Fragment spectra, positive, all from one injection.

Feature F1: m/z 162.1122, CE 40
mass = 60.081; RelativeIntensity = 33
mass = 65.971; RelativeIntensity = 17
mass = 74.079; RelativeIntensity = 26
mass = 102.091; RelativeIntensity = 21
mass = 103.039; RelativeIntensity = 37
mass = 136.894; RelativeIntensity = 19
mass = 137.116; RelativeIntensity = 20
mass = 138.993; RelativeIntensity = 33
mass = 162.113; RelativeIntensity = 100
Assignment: Ion formula C7H16NO3+; adduct and structure open. Eluted at 897 s.

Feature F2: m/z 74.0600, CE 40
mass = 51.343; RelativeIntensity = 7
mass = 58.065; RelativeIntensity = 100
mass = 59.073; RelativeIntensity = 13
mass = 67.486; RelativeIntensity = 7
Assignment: Ion formula C3H8NO+; adduct and structure open. Eluted at 868 s.

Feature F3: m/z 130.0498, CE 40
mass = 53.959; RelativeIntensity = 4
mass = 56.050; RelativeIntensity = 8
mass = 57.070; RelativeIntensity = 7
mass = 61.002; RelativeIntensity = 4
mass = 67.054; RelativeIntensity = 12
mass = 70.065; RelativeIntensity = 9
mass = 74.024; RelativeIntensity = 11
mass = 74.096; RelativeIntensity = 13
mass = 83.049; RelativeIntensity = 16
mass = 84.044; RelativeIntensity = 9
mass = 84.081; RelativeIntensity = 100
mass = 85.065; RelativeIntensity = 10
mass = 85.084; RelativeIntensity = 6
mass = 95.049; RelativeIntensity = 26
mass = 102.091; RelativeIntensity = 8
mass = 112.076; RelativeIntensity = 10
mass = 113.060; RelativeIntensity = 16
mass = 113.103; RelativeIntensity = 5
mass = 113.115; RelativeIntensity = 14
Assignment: Ion formula probably C5H8NO3+. This spectrum alone may not be enough to confirm it. The spectrum may be mixed. Eluted at 850 s.

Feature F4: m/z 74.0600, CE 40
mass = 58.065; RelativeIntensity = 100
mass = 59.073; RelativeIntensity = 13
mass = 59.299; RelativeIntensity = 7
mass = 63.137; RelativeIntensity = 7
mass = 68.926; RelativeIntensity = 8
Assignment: Ion formula C3H8NO+; adduct and structure open. Eluted at 844 s.

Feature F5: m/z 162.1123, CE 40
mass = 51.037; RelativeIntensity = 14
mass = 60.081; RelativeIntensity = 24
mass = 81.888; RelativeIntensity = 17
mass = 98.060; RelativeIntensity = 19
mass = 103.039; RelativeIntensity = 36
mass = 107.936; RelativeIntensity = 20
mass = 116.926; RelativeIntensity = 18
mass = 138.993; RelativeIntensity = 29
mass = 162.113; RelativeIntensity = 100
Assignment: Ion formula probably C7H16NO3+. Eluted at 861 s.

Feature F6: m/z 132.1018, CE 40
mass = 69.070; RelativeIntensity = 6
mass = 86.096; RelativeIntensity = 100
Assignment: Ion C6H14NO2+, likely [M+H]+ of C6H13NO2; structure open. Eluted at 842 s.
Annotated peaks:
- m/z 69.070 C5H9+ (loss of CH5NO2)
- m/z 86.096 C5H12N+ (loss of CH2O2)
Candidates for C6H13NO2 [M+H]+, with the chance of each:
- Leucine, CC(C)CC(N)C(=O)O: 36%
- Isoleucine, CCC(C)C(N)C(=O)O: 7%
- other: 57%

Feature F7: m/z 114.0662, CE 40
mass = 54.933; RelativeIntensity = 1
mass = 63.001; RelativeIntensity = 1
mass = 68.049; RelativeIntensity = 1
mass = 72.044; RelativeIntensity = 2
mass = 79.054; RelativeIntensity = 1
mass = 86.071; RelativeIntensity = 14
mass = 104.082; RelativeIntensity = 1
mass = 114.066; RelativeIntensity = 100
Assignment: [M+H]+ of C4H7N3O; a weak lead is Creatinine, CN1CC(=O)NC1=N or something close to it. Eluted at 862 s.
Annotated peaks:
- m/z 72.044 C3H6NO+ (loss of CH2N2)
- m/z 86.071 C3H8N3+ (loss of CO)
- m/z 114.066 C4H8N3O+ (precursor)
Candidates, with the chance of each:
- Creatinine, CN1CC(=O)NC1=N as [M+H]+: 27%
- Creatine, CN(CC(=O)O)C(=N)N as [M+H-H2O]+: 7%
- other: 66%

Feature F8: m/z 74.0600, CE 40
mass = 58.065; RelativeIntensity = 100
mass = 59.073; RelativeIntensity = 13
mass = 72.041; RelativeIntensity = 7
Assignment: Ion formula C3H8NO+; adduct and structure open. Eluted at 893 s.

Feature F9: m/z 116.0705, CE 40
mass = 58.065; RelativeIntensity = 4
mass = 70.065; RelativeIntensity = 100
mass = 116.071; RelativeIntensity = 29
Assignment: Likely Proline, O=C(O)C1CCCN1 or a close isomer (C5H9NO2, [M+H]+). Eluted at 851 s.
Annotated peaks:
- m/z 70.065 C4H8N+ (loss of CH2O2)
- m/z 116.071 C5H10NO2+ (precursor)
Candidates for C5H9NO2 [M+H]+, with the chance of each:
- Proline, O=C(O)C1CCCN1: 49%
- other: 51%

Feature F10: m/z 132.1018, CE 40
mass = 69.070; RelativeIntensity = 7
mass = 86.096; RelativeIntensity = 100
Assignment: [M+H]+ of C6H13NO2; a weak lead is Isoleucine, CCC(C)C(N)C(=O)O or something close to it. Likely class: Carboxylic acids and derivatives. Eluted at 867 s.
Annotated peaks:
- m/z 69.070 C5H9+ (loss of CH5NO2)
- m/z 86.096 C5H12N+ (loss of CH2O2)
Candidates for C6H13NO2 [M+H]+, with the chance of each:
- Isoleucine, CCC(C)C(N)C(=O)O: 26%
- Leucine, CC(C)CC(N)C(=O)O: 9%
- Norleucine, CCCCC(N)C(=O)O: 3%
- other: 62%

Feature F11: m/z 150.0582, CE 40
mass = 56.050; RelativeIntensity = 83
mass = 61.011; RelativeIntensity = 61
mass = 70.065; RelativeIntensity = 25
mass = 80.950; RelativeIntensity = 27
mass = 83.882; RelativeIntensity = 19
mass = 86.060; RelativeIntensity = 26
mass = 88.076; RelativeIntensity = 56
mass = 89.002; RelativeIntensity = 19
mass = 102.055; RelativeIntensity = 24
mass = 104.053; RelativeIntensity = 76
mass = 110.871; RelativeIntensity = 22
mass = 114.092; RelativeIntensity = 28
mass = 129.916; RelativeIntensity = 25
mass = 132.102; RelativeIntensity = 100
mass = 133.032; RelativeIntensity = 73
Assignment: Precursor loses NH3 to 133.032, CH2O2 to 104.053. Small ions: 102.055 C4H8NO2+, 88.076 C4H10NO+, 86.060 C4H8NO+, 70.065 C4H8N+, 56.050 C3H6N+. Commonly read as 70.065 (proline immonium), though other structures fit. The spectrum may be mixed. Eluted at 885 s.

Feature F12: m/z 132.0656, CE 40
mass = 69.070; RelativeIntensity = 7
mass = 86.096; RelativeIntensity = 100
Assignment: Ion formula C5H10NO3+; adduct and structure open. A better scan would help confirm this. Much of the strong signal is not assigned to this ion. The spectrum may be mixed. Eluted at 842 s.

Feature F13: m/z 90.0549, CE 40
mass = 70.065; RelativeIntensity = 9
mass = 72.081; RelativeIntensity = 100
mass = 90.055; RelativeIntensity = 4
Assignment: Ion formula C3H8NO2+; adduct and structure open. Much of the strong signal is not assigned to this ion. Eluted at 845 s.

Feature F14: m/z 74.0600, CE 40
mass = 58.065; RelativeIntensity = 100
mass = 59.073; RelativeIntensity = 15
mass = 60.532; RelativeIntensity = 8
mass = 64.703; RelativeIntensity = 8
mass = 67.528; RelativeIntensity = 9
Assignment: Ion formula C3H8NO+; adduct and structure open. Eluted at 880 s.

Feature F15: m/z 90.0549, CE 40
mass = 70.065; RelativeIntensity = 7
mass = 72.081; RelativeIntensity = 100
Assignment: Ion formula C3H8NO2+; adduct and structure open. Much of the strong signal is not assigned to this ion. Eluted at 870 s.

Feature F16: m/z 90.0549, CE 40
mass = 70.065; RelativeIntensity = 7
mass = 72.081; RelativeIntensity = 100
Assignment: Ion formula C3H8NO2+; adduct and structure open. Much of the strong signal is not assigned to this ion. Eluted at 894 s.

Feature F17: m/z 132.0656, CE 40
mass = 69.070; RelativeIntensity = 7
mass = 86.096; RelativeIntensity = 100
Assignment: Ion formula probably C5H10NO3+. Much of the strong signal is not assigned to this ion. The spectrum may be mixed. Eluted at 899 s.

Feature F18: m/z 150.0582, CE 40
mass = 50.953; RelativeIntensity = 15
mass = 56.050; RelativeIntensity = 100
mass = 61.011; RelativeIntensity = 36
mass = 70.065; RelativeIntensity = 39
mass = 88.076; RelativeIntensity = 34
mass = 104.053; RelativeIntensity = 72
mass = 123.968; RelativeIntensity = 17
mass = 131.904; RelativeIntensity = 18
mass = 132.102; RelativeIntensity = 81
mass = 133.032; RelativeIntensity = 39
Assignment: Likely Methionine, CSCCC(N)C(=O)O (C5H11NO2S, [M+H]+). The spectrum may be mixed. Eluted at 848 s.
Annotated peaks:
- m/z 56.050 C3H6N+ (loss of C2H6O2S)
- m/z 61.011 C2H5S+ (loss of C3H7NO2)
- m/z 70.065 C4H8N+ (loss of CH4O2S)
- m/z 88.076 C4H10NO+ (loss of CH2OS)
- m/z 104.053 C4H10NS+ (loss of CH2O2)
- m/z 133.032 C5H9O2S+ (loss of NH3)
Candidates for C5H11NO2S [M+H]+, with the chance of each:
- Methionine, CSCCC(N)C(=O)O: 73%
- other: 27%

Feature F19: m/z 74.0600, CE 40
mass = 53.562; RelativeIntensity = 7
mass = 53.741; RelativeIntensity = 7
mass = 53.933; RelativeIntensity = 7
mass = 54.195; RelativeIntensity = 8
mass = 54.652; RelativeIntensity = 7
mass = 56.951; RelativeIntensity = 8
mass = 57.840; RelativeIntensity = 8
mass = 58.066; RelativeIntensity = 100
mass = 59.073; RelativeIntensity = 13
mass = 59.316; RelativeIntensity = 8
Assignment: Ion formula C3H8NO+; adduct and structure open. Eluted at 856 s.

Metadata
Sample origin: Mus musculus
Instrument: Thermo Q Exactive Orbitrap
Treatment: arginase inhibitor CB-1158
Dose: 100 mg/kg
Time: 2 hours after treatment
Material: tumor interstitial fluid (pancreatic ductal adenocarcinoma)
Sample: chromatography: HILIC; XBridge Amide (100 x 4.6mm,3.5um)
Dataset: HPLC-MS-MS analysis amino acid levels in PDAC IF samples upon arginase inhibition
